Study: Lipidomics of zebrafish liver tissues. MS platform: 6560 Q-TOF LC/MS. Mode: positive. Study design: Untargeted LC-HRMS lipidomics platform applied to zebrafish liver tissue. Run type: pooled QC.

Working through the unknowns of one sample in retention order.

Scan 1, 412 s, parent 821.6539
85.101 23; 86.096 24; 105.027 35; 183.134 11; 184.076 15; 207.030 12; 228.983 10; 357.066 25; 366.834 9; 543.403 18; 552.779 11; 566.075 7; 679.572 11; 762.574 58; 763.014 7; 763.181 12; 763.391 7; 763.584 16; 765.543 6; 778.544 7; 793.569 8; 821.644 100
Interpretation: Ion formula C46H91N2NaO6P+; adduct and structure open. A better scan would help confirm this.

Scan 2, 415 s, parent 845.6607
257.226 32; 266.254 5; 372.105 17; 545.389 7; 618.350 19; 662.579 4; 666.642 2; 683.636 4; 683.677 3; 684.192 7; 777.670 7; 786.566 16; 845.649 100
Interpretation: Ion formula probably C48H91N2NaO6P+. Another ion of the same compound would help confirm this.

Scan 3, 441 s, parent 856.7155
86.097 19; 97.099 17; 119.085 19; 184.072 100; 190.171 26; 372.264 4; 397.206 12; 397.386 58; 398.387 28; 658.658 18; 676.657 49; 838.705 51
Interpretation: Fragments with one fitting formula: 119.085 C9H11+, 86.097 C5H12N+. No formula scored well. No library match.

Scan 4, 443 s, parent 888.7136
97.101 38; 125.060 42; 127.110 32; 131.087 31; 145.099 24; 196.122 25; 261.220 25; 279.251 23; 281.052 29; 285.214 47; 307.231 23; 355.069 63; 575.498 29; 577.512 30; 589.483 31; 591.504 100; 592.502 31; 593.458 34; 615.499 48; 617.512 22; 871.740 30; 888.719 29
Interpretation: Fragments with one fitting formula: 125.060 C7H9O2+, 97.101 C7H13+. No formula scored well. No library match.

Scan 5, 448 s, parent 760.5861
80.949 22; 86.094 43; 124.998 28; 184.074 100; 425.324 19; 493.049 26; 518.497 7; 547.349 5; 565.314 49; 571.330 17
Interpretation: Likely formula C42H82NO8P ([M+H]+, ion C42H83NO8P+).

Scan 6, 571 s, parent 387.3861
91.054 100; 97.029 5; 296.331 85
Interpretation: Fragments with one fitting formula: 97.029 C5H5O2+, 91.054 C7H7+. Commonly read as 91.054 (benzyl or tropylium), though other structures fit. No formula scored well. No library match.

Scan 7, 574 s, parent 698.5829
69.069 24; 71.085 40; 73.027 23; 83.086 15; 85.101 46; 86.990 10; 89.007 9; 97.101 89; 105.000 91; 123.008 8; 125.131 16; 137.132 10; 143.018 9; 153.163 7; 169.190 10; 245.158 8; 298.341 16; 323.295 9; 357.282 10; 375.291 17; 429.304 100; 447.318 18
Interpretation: Fragments with one fitting formula: 153.163 C11H21+, 137.132 C10H17+, 97.101 C7H13+, 85.101 C6H13+, 83.086 C6H11+, 71.085 C5H11+, 69.069 C5H9+. No formula scored well. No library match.

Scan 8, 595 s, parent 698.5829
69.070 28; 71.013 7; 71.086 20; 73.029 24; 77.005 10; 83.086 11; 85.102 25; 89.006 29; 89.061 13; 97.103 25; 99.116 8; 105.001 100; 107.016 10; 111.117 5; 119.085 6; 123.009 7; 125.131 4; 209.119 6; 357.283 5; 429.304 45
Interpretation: Fragments with one fitting formula: 119.085 C9H11+, 99.116 C7H15+, 85.102 C6H13+, 83.086 C6H11+, 73.029 C3H5O2+, 71.086 C5H11+, 71.013 C3H3O2+, 69.070 C5H9+. No formula scored well. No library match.

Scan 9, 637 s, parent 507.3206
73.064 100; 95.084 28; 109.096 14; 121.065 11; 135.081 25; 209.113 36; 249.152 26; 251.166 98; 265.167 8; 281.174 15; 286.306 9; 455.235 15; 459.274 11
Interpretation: Fragments with one fitting formula: 135.081 C9H11O+, 121.065 C8H9O+. No formula scored well. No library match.

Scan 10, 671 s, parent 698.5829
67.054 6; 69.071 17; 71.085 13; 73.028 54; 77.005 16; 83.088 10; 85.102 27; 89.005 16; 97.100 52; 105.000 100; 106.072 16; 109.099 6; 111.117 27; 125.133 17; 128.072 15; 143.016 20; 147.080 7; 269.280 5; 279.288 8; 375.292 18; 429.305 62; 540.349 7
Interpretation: Fragments with one fitting formula: 125.133 C9H17+, 111.117 C8H15+, 73.028 C3H5O2+, 71.085 C5H11+, 69.071 C5H9+, 67.054 C5H7+. No formula scored well. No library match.

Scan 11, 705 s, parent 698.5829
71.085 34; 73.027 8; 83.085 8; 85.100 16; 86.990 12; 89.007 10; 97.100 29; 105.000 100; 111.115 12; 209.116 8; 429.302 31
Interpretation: Fragments with one fitting formula: 97.100 C7H13+, 83.085 C6H11+, 73.027 C3H5O2+, 71.085 C5H11+. No formula scored well. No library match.

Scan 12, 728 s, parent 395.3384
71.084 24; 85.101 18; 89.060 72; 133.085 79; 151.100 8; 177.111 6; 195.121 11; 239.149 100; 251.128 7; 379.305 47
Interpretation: Fragments with one fitting formula: 89.060 C4H9O2+, 85.101 C6H13+. Commonly read as 89.060 (polyethylene glycol unit), though other structures fit. No formula scored well. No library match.

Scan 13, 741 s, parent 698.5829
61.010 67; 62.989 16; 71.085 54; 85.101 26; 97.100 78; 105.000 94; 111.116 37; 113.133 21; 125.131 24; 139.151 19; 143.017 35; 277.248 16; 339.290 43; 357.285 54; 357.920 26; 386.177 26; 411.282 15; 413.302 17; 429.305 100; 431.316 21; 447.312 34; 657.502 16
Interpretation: Fragments with one fitting formula: 113.133 C8H17+, 111.116 C8H15+, 97.100 C7H13+, 85.101 C6H13+, 71.085 C5H11+. No formula scored well. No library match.

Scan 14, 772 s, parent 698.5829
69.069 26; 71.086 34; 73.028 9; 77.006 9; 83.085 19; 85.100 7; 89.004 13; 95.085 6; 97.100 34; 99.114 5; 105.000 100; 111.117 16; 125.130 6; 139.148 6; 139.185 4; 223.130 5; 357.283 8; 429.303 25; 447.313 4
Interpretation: Fragments with one fitting formula: 139.148 C10H19+, 111.117 C8H15+, 95.085 C7H11+, 85.100 C6H13+, 83.085 C6H11+, 73.028 C3H5O2+, 71.086 C5H11+, 69.069 C5H9+. No formula scored well. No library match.

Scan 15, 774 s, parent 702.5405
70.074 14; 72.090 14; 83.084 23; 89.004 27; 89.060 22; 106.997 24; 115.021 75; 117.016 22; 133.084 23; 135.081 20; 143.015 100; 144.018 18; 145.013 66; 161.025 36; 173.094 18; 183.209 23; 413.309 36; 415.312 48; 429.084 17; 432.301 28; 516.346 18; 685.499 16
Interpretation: Ion formula probably C35H76NO12+. The call may need more than this one scan. Some main peaks are unassigned, so the spectrum may be mixed.
